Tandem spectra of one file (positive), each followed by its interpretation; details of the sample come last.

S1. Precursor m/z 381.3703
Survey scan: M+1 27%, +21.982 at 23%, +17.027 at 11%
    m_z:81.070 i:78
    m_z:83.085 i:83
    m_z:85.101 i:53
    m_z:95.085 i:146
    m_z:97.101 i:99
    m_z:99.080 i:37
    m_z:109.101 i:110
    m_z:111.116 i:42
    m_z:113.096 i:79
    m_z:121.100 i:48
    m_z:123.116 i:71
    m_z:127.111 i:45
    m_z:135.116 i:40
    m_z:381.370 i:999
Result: Ion C25H49O2+, likely [M+H]+ of C25H48O2; structure open. Confidence 0.86. Elutes at 9.1 min. CE 27.
Peak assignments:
81.070 C6H9+
83.085 C6H11+
85.101 C6H13+
95.085 C7H11+
97.101 C7H13+
99.080 C6H11O+
109.101 C8H13+
111.116 C8H15+
113.096 C7H13O+
121.100 C9H13+
123.116 C9H15+
127.111 C8H15O+
135.116 C10H15+
381.370 C25H49O2+ (precursor)

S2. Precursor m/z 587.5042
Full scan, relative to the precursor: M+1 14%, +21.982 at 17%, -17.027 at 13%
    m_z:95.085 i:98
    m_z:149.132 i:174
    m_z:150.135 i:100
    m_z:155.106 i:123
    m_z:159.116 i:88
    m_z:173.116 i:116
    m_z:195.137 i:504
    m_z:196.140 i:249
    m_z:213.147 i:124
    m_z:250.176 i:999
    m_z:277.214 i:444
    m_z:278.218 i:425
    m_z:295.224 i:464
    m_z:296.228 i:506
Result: Ion C34H68NO6+, likely [M+NH4]+ of C34H64O6; structure open. Class: Fatty Acyls. The selected precursor is its M+1 isotope peak. Confidence 0.85. Elutes at 9.1 min. CE 27.

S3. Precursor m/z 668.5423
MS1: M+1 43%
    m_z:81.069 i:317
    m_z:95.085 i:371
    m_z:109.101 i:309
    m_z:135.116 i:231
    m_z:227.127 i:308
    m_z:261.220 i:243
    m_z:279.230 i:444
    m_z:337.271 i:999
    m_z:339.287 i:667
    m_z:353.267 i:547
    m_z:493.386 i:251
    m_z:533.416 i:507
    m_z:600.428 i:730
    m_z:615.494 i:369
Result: Tentative composition C39H74NO7+. Elutes at 9.1 min. CE 27.
Peak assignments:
81.069 C6H9+
95.085 C7H11+
109.101 C8H13+
135.116 C10H15+
227.127 C12H19O4+
261.220 C18H29O+
279.230 C18H31O2+
337.271 C21H37O3+
339.287 C21H39O3+
353.267 C21H37O4+
493.386 C30H53O5+
615.494 C39H67O5+ (2 H2O + NH3 lost)

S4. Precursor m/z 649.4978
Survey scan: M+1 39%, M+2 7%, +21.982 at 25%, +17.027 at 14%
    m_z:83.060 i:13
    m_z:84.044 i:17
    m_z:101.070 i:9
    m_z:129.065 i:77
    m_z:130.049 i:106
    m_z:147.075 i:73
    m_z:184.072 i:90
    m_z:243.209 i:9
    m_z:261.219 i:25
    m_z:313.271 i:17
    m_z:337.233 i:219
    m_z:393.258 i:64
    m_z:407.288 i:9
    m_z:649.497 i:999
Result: Fragments with one fitting formula: 130.049 C5H8NO3+, 84.044 C4H6NO+, 83.060 C4H7N2+. No formula scored well. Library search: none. Elutes at 9.2 min. CE 27.

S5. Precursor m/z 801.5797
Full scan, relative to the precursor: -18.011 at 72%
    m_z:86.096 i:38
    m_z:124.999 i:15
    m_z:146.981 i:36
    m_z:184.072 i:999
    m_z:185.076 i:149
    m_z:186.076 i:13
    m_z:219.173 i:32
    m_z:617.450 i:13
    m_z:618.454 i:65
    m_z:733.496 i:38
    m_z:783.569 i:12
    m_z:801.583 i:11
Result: Probably PC 36:3;O, C44H82NO9P, as [M+H]+. The selected precursor is its M+1 isotope peak. Confidence 0.79. Elutes at 9.2 min. CE 27.

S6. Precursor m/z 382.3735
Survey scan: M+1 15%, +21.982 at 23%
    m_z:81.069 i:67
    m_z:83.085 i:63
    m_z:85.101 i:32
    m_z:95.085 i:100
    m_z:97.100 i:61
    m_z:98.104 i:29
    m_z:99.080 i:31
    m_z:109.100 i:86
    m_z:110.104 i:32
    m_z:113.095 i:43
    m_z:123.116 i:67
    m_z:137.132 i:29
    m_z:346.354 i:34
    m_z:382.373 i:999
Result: Ion C25H49O2+, likely [M+H]+ of C25H48O2; structure open. The selected precursor is its M+1 isotope peak. Confidence 0.76. Elutes at 9.2 min. CE 27.

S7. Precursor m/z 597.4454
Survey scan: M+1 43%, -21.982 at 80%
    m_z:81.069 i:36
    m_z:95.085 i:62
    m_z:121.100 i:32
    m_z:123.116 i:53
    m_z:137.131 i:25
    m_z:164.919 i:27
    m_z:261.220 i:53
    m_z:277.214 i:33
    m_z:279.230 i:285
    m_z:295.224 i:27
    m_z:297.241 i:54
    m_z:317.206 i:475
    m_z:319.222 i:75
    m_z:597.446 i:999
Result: Tentative composition C36H62NaO5+. This ion alone may not settle the call. Confidence 0.74. Elutes at 9.2 min. CE 27.
Peak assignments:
81.069 C6H9+
95.085 C7H11+
121.100 C9H13+
123.116 C9H15+
137.131 C10H17+
261.220 C18H29O+
297.241 C18H33O3+
317.206 C18H30NaO3+
319.222 C18H32NaO3+
597.446 C36H62NaO5+ (precursor)

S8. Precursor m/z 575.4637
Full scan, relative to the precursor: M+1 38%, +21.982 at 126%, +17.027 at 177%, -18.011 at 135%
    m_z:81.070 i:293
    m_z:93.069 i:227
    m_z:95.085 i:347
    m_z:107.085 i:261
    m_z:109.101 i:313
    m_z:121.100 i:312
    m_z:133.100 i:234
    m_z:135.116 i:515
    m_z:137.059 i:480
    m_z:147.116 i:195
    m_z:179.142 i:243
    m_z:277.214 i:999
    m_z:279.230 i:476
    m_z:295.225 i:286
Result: Tentative composition C36H63O5+. Confidence 0.69. Elutes at 9.2 min. CE 27.
Peak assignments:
81.070 C6H9+
93.069 C7H9+
95.085 C7H11+
107.085 C8H11+
109.101 C8H13+
121.100 C9H13+
133.100 C10H13+
135.116 C10H15+
137.059 C8H9O2+
147.116 C11H15+
179.142 C12H19O+
277.214 C18H29O2+
279.230 C18H31O2+
295.225 C18H31O3+

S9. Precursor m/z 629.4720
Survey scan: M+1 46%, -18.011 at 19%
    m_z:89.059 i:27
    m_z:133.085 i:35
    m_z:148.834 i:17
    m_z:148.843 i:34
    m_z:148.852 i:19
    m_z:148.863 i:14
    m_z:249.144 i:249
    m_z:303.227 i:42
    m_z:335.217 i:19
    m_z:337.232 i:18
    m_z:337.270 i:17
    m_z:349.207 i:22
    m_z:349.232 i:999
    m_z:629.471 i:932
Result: Tentative composition C37H66NaO6+. This ion alone may not settle the call. Confidence 0.53. Elutes at 9.2 min. CE 27.
Peak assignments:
249.144 C13H22NaO3+
303.227 C18H32NaO2+
349.232 C19H34NaO4+
629.471 C37H66NaO6+ (precursor)

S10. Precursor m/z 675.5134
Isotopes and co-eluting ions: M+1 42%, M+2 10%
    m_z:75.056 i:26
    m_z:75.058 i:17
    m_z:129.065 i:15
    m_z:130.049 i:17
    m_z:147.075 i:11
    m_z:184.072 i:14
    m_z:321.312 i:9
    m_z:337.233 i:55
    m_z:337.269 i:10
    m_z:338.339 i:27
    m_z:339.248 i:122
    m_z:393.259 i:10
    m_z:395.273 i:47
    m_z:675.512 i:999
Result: Tentative composition C39H72NaO7+. Elutes at 9.2 min. CE 27.
Peak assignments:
184.072 C9H12O4+•
337.233 C18H34NaO4+
337.269 C19H38NaO3+
339.248 C18H36NaO4+
395.273 C21H40NaO5+
675.512 C39H72NaO7+ (precursor)

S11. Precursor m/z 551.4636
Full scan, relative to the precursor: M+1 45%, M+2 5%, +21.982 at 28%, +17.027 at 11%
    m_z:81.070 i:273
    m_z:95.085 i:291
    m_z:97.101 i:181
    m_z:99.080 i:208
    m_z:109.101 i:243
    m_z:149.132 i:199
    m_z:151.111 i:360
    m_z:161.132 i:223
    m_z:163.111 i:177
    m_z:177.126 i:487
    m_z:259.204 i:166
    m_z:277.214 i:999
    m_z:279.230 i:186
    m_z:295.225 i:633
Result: Tentative composition C34H63O5+. Confidence 0.71. Elutes at 9.2 min. CE 27.
Peak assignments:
81.070 C6H9+
95.085 C7H11+
97.101 C7H13+
99.080 C6H11O+
109.101 C8H13+
149.132 C11H17+
151.111 C10H15O+
161.132 C12H17+
163.111 C11H15O+
177.126 C12H17O+
259.204 C18H27O+
277.214 C18H29O2+
279.230 C18H31O2+
295.225 C18H31O3+

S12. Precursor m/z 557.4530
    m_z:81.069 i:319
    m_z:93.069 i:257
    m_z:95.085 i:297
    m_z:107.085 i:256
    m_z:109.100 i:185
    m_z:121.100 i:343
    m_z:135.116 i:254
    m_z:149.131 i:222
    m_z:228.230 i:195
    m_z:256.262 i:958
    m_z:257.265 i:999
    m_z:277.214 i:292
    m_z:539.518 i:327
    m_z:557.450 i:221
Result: Tentative composition C31H61N2O6+. This ion alone may not settle the call. Confidence 0.60. The spectrum may be mixed. Elutes at 9.2 min. CE 27.
Peak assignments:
81.069 C6H9+
93.069 C7H9+
95.085 C7H11+
107.085 C8H11+
109.100 C8H13+
121.100 C9H13+
135.116 C10H15+
149.131 C11H17+
228.230 C14H30NO+
256.262 C16H34NO+
277.214 C18H29O2+
557.450 C31H61N2O6+ (precursor)

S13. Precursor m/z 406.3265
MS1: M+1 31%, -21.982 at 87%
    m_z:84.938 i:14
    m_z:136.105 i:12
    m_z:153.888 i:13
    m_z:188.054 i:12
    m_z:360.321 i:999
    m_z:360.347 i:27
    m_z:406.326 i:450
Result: Tentative composition C23H45NNaO3+. This scan alone may not settle the call. Confidence 0.89. Elutes at 9.2 min. CE 27.
Peak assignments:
360.321 C22H43NNaO+ (CH2O2 lost)
406.326 C23H45NNaO3+ (precursor)
Chance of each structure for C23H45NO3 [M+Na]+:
0.18 Serinolamide A, CCCCCCCCCCCCCC=CCCC(=O)N(C)C(CO)COC
0.03 11-(dodecanoylamino)undecanoic acid, CCCCCCCCCCCC(=O)NCCCCCCCCCCC(=O)O
0.79 not listed

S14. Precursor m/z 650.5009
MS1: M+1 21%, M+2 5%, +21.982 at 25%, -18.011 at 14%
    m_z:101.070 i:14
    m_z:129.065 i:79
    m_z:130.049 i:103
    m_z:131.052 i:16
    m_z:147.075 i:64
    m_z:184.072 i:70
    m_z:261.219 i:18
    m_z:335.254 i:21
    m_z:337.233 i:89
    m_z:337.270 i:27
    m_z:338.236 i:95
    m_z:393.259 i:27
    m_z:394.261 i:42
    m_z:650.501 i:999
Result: Fragments with one fitting formula: 130.049 C5H8NO3+, 101.070 C4H9N2O+. No formula scored well. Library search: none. Elutes at 9.2 min. CE 27.

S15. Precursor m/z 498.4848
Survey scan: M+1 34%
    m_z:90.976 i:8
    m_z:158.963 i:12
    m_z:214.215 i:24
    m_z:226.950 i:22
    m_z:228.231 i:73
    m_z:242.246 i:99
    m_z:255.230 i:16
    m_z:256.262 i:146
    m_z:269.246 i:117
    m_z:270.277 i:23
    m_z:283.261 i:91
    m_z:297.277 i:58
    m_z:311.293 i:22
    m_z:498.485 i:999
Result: Tentative composition C31H64NO3+. Confidence 0.62. Elutes at 9.2 min. CE 27.
Peak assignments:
214.215 C13H28NO+
228.231 C14H30NO+
242.246 C15H32NO+
255.230 C16H31O2+
256.262 C16H34NO+
269.246 C17H33O2+
270.277 C17H36NO+
283.261 C18H35O2+
297.277 C19H37O2+
311.293 C20H39O2+
498.485 C31H64NO3+ (precursor)

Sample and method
Organism: Helicoverpa armigera
MS platform: Thermo Fusion Tribrid Orbitrap
This injection: time: mid response (12-24 h); method: positive mode; medium: artificial diet; material: whole larvae; treatment: artificial diet (control); chromatography: Reversed phase; ACQUITY UPLC HSS T3 (100 x 2.1mm,1.8um)
Data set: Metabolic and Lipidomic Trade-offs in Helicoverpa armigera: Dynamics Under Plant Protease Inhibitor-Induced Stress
